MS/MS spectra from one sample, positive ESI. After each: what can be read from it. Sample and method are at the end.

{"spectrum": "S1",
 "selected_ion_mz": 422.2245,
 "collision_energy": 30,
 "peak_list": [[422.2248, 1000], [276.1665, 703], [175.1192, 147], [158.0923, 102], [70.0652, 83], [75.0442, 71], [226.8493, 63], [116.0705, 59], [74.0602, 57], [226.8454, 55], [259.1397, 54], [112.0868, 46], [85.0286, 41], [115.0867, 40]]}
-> Losses from the precursor: C6H10O4 to 276.1665. Low-mass fragments fit 158.0923 C6H12N3O2+, 116.0705 C5H10NO2+, 115.0867 C5H11N2O+, 112.0868 C5H10N3+, 85.0286 C4H5O2+, 75.0442 C3H7O2+, 74.0602 C3H8NO+, 70.0652 C4H8N+. Formula candidates: C16H32N5O8+ (88% of fragment height).

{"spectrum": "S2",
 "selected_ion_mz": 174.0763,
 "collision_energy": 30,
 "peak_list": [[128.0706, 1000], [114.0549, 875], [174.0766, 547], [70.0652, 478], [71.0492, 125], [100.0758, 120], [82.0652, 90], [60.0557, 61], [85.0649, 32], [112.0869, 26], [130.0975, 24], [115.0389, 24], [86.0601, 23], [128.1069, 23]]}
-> Likely formula C7H11NO4 ([M+H]+, ion C7H12NO4+).
Peaks: m/z 70.0652 C4H8N+; m/z 71.0492 C4H7O+; m/z 82.0652 C5H8N+ loss of C2H4O4; m/z 100.0758 C5H10NO+ loss of C2H2O3; m/z 114.0549 C5H8NO2+ loss of C2H4O2; m/z 128.0706 C6H10NO2+ loss of CH2O2; m/z 174.0766 C7H12NO4+ (precursor)

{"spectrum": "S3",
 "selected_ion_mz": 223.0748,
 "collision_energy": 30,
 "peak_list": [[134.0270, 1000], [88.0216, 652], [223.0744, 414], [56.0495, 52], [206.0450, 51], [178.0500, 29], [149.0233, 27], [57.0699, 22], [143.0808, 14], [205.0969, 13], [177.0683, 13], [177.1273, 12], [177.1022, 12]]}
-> [M+H]+ of C7H14N2O4S, probably Cystathionine, NC(CCSCC(N)C(=O)O)C(=O)O. Likely class: Carboxylic acids and derivatives.
Peaks: m/z 56.0495 C3H6N+; m/z 88.0216 C3H6NS+; m/z 134.0270 C4H8NO2S+ loss of C3H7NO2; m/z 223.0744 C7H15N2O4S+ (precursor)
Ranked candidates for C7H14N2O4S [M+H]+: Cystathionine, NC(CCSCC(N)C(=O)O)C(=O)O 0.89; other 0.11

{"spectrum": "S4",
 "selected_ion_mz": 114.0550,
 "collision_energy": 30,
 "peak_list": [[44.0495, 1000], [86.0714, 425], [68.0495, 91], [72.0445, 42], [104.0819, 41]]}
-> Likely formula C5H7NO2 ([M+H]+, ion C5H8NO2+). Likely class: Carboxylic acids and derivatives.
Peaks: m/z 44.0495 C2H6N+ loss of C3H2O2; m/z 68.0495 C4H6N+ loss of CH2O2; m/z 72.0445 C3H6NO+ loss of C2H2O
Ranked candidates for C5H7NO2 [M+H]+: Propargylglycine, C#CCC(N)C(=O)O 0.12; 2,5-Dihydro-1H-pyrrole-2-carboxylic acid, O=C(O)C1C=CCN1 0.12; Acetic acid, 2-(prop-2-ynylamino)-, C#CCNCC(=O)O 0.08; other 0.68

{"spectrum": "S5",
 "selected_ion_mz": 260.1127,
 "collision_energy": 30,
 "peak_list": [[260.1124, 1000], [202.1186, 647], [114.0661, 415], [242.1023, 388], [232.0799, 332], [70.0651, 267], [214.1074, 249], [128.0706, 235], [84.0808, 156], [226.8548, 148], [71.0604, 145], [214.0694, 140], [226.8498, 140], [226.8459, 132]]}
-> Tentative composition C11H18NO6+. Possibly formed in the source.

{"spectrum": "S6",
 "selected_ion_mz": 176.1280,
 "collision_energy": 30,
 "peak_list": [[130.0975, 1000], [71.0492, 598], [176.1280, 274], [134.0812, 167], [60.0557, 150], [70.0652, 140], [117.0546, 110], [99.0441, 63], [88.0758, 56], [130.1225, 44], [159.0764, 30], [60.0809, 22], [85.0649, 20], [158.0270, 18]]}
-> Composition C8H18NO3+; not identified further.

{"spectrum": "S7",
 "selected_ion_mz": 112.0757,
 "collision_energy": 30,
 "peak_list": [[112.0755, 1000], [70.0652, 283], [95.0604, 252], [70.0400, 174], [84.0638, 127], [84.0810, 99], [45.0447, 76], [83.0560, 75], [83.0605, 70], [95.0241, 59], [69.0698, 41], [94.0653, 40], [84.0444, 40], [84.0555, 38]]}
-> Likely formula C6H9NO ([M+H]+, ion C6H10NO+).

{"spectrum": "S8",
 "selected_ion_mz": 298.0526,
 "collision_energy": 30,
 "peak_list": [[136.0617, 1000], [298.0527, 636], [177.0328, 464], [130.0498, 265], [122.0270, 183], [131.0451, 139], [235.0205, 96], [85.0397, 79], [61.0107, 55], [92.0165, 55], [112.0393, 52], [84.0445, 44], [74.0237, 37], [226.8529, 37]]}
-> Tentative composition C8H16N3O5S2+. Likely class: Carboxylic acids and derivatives.
Peaks: m/z 61.0107 C2H5S+; m/z 84.0445 C4H6NO+; m/z 85.0397 C3H5N2O+; m/z 92.0165 C2H6NOS+; m/z 112.0393 C5H6NO2+; m/z 122.0270 C3H8NO2S+; m/z 130.0498 C5H8NO3+; m/z 131.0451 C4H7N2O3+; m/z 177.0328 C5H9N2O3S+; m/z 235.0205 C7H11N2O3S2+ loss of CH5NO2; m/z 298.0527 C8H16N3O5S2+ (precursor)

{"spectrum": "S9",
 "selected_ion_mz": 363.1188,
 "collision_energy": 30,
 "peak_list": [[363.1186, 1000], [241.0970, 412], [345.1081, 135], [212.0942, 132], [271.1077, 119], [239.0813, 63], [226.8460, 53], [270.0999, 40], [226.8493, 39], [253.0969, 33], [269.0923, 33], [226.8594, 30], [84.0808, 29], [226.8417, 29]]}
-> Likely formula C17H18N2O7 ([M+H]+, ion C17H19N2O7+).
Peaks: m/z 84.0808 C5H10N+; m/z 212.0942 C13H12N2O+•; m/z 239.0813 C14H11N2O2+; m/z 241.0970 C14H13N2O2+; m/z 253.0969 C15H13N2O2+; m/z 269.0923 C15H13N2O3+ loss of C2H6O4; m/z 271.1077 C15H15N2O3+ loss of C2H4O4; m/z 345.1081 C17H17N2O6+ loss of H2O; m/z 363.1186 C17H19N2O7+ (precursor)
Ranked candidates for C17H18N2O7 [M+H]+: COc1ccc2c(c1)[nH]c1c(C(O)C(O)C(O)C(O)C(=O)O)nccc12 (in silico) 0.11; other 0.89

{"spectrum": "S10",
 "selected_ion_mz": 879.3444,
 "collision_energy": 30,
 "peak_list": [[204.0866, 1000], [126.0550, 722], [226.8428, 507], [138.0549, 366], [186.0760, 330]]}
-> Tentatively CC(=O)NC1C(OC2C(CO)OC(OC3C(CO)OC(O)C(O)C3OC3OC(C)C(O)C(O)C3O)C(NC(C)=O)C2OC2OC(C)C(O)C(O)C2O)OC(CO)C(O)C1O or a related isomer (C34H58N2O24, [M+H]+). Likely class: Organooxygen compounds.
Peaks: m/z 126.0550 C6H8NO2+; m/z 138.0549 C7H8NO2+; m/z 186.0760 C8H12NO4+; m/z 204.0866 C8H14NO5+
Ranked candidates for C34H58N2O24 [M+H]+: CC(=O)NC1C(OC2C(O)C(CO)OC(OC3C(CO)OC(O)C(NC(C)=O)C3OC3OC(C)C(O)C(O)C3O)C2OC2OC(C)C(O)C(O)C2O)OC(CO)C(O)C1O 0.27; CC(=O)NC1C(OC2C(OC3C(OC4C(CO)OC(OC5C(O)C(CO)OC(O)C5NC(C)=O)C(O)C4O)OC(C)C(O)C3O)OC(C)C(O)C2O)OC(CO)C(O)C1O 0.05; CC(=O)NC1C(OC2C(CO)OC(OC3C(CO)OC(O)C(O)C3OC3OC(C)C(O)C(O)C3O)C(NC(C)=O)C2OC2OC(C)C(O)C(O)C2O)OC(CO)C(O)C1O 0.05; CC(=O)NC1C(OC2C(O)C(CO)OC(OC3C(NC(C)=O)C(O)OC(CO)C3OC3OC(C)C(O)C(O)C3O)C2OC2OC(C)C(O)C(O)C2O)OC(CO)C(O)C1O 0.05; other 0.58

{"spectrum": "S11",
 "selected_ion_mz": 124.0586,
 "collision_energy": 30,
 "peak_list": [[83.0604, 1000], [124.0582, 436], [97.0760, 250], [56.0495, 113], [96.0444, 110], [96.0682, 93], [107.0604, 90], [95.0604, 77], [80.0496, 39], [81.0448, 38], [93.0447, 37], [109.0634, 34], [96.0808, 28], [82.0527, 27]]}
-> Tentative composition C6H7N2O+. What was isolated is the M+1 isotope of that ion.

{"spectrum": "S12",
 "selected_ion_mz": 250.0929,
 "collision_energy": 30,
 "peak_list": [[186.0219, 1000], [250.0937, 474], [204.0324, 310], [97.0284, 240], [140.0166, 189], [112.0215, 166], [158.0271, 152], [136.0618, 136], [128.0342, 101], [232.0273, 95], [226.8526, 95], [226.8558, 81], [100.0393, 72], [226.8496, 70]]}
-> Composition C10H12N5O3+; not identified further. Possibly formed in the source. Some main peaks are unassigned, so the spectrum may be mixed.

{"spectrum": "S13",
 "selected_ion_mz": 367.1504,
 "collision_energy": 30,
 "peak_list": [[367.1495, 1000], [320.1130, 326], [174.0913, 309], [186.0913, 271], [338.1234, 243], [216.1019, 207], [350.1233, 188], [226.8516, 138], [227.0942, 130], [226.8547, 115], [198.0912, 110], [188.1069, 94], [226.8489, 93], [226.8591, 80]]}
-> Tentative composition C17H23N2O7+.
Peaks: m/z 174.0913 C11H12NO+; m/z 186.0913 C12H12NO+; m/z 188.1069 C12H14NO+; m/z 198.0912 C13H12NO+; m/z 216.1019 C13H14NO2+; m/z 227.0942 C14H13NO2+•; m/z 320.1130 C16H18NO6+ loss of CH5NO; m/z 338.1234 C16H20NO7+ loss of CH3N; m/z 350.1233 C17H20NO7+ loss of NH3; m/z 367.1495 C17H23N2O7+ (precursor)

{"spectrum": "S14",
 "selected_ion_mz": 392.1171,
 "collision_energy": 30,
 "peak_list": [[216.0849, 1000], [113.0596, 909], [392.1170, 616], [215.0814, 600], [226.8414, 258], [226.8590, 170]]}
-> Likely formula C18H18N2O8 ([M+H]+, ion C18H19N2O8+). What was isolated is the M+1 isotope of that ion.

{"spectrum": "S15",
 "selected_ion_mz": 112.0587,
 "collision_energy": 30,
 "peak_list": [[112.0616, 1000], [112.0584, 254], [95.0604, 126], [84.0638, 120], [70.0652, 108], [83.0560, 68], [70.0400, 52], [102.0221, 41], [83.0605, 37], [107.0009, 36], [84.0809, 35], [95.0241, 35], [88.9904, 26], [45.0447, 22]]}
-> Tentative composition C5H7N2O+. What was isolated is the M+1 isotope of that ion.
